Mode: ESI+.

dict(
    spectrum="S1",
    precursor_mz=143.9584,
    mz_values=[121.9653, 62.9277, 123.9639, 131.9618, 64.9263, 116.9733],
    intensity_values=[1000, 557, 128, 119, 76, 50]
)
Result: Reads as inorganic or metal-containing ion. Estimated probability 0.80. RT = 11.8 min

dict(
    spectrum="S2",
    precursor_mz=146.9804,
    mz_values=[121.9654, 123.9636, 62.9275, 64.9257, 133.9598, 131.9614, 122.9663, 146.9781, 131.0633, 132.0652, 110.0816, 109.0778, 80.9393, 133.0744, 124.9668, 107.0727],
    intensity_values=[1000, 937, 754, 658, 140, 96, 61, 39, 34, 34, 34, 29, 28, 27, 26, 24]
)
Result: Reads as inorganic or metal-containing ion. Estimated probability 0.80. RT = 12.1 min

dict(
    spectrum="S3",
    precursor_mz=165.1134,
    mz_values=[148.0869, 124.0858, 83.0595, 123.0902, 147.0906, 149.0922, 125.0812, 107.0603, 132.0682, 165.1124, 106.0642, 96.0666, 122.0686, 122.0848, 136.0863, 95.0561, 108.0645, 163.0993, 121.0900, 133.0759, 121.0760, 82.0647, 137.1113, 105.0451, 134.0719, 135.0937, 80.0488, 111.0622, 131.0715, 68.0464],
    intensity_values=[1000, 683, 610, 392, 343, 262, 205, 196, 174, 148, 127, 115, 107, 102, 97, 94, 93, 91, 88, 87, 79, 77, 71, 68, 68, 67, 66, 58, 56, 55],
    assignment=["C8H10N3+ (NH3 lost)", "C6H10N3+ (C2H3N lost)", "C4H7N2+ (C4H6N2 lost)", "", "", "", "C5H9N4+ (C3H4 lost)", "C6H7N2+ (C2H6N2 lost)", "C8H8N2+•", "C8H13N4+ (precursor)", "C7H8N+ (CH5N3 lost)", "", "", "", "C7H10N3+ (CH3N lost)", "", "", "", "", "", "C7H9N2+ (CH4N2 lost)", "C5H8N+ (C3H5N3 lost)", "", "C6H5N2+ (C2H8N2 lost)", "C7H8N3+ (CH5N lost)", "", "C5H6N+ (C3H7N3 lost)", "", "", ""]
)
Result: Ion formula probably C8H13N4+. Estimated probability 0.81. RT = 12.1 min

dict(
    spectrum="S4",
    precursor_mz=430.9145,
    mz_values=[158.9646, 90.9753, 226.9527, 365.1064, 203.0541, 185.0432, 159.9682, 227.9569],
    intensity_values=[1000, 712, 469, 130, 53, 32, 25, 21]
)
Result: Probably not a sample metabolite as such: salt cluster ion, C6H6O12Na7+. Estimated probability 0.84. RT = 12.2 min

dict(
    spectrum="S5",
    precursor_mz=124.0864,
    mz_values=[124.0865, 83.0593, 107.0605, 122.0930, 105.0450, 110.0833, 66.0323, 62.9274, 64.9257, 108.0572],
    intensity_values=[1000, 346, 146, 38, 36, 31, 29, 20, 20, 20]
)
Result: Neutral losses: NH3 to 107.0605. Small ions: 107.0605 C6H7N2+. No confident formula. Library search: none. RT = 12.2 min

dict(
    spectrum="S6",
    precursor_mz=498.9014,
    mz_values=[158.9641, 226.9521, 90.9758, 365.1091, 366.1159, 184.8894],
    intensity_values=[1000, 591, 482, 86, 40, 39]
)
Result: Probably not a sample metabolite as such: salt cluster ion, C7H3O10F6Na6+. Estimated probability 0.96. RT = 12.2 min

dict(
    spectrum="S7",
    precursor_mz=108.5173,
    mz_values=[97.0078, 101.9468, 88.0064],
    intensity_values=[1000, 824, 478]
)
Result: Reads as inorganic or metal-containing ion. This scan alone may not settle the call. Estimated probability 0.78. RT = 12.2 min

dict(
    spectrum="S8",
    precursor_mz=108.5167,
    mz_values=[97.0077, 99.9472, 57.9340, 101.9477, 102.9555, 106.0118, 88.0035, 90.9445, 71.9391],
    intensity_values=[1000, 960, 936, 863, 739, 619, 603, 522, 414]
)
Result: Reads as inorganic or metal-containing ion. This scan alone may not settle the call. Estimated probability 0.78. RT = 12.2 min

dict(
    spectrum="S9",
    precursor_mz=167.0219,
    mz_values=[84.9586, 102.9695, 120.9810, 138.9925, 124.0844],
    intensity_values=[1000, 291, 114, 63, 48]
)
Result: Reads as inorganic or metal-containing ion. Estimated probability 0.80. RT = 12.3 min

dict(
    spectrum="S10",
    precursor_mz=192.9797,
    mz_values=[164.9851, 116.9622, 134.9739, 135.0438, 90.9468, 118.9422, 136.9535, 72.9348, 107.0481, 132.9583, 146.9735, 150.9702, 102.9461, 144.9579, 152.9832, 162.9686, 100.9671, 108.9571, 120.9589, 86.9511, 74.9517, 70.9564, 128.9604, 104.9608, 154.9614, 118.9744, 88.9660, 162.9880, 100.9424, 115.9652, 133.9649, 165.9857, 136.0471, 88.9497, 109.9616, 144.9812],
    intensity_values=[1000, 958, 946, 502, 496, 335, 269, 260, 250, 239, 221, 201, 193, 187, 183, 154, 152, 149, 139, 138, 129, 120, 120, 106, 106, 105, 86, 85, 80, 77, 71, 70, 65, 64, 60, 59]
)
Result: Reads as inorganic or metal-containing ion. Estimated probability 0.80. RT = 12.4 min

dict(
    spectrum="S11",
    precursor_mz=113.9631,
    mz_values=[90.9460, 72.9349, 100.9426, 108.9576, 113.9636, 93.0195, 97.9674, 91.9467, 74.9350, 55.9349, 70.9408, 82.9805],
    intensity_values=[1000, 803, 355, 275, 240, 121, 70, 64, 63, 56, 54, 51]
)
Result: Reads as inorganic or metal-containing ion. Estimated probability 0.80. RT = 12.4 min

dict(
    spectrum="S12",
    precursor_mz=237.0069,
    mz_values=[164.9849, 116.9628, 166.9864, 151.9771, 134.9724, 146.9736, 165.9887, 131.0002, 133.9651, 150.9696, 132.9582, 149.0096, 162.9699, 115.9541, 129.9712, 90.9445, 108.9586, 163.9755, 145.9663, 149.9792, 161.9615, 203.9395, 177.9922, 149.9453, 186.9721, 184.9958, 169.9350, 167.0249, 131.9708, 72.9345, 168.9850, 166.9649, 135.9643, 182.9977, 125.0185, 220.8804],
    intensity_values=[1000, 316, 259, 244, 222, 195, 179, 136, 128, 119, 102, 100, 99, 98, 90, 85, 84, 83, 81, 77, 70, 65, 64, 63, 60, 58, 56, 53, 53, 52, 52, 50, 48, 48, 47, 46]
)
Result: Reads as inorganic or metal-containing ion. Estimated probability 0.80. RT = 12.4 min

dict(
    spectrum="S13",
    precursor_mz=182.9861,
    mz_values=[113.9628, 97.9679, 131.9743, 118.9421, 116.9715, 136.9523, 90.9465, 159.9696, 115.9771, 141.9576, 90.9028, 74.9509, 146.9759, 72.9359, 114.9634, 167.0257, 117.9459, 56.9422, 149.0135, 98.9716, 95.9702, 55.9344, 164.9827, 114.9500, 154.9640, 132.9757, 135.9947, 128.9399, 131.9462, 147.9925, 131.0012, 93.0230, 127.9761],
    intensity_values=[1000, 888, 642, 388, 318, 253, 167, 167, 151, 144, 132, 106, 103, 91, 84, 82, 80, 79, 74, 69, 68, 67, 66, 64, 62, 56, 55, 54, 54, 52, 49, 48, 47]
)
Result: Reads as inorganic or metal-containing ion. Estimated probability 0.80. RT = 12.4 min

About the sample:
Source: Malus domestica
Instrument: maXis
Preparation in this study: Methanol-water or ethanol-water extraction with internal standards (sulfa drugs); C18 reversed-phase UHPLC, Bruker maXis Impact QTOF, positive electrospray, LC-MS/MS.
Study design: Metabolic profiling of apple cider and apple skin from four apple varieties (Fuji, Ribston Pippin, Newtown Pippin, Granny ). Samples were extracted with alcohol-water mixtures and analysed by LC-MS/MS. Solvent blanks and standard mixes serve as controls.
Material: apple cider
Strain: Newtown Pippin
Method: maXis Impact HD, C18, positive
Extract: ethanol-water (9:1)
